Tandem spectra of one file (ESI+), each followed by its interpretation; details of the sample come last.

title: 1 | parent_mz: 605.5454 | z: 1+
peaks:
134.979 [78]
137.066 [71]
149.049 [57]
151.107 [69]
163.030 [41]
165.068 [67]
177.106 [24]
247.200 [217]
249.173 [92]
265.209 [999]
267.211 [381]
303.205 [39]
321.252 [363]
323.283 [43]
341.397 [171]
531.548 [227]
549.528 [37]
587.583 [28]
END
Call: Tentative composition C39H73O4+. This scan alone may not settle the call. tR 53.7 min.

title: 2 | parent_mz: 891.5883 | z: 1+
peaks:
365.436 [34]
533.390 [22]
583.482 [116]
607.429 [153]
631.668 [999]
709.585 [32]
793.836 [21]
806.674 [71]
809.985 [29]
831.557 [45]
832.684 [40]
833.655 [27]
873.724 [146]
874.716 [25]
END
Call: Tentative composition C47H88O13P+. Another ion of the same compound would help confirm this. Much of the strong signal is not assigned to this ion. tR 53.7 min.

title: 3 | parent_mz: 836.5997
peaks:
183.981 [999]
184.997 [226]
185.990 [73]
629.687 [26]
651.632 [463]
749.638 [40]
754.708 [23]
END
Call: Tentative composition C48H85NO8P+. What was isolated is the M+2 isotope of that ion. tR 53.8 min.

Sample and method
Organism or sample type: Homo sapiens
MS platform: LTQ Orbitrap Velos
Run details: time: 24 hours; method: lipidomics, positive mode; material: Calu-3 2B4 cells; treatment: icMERS-CoV infection
Project: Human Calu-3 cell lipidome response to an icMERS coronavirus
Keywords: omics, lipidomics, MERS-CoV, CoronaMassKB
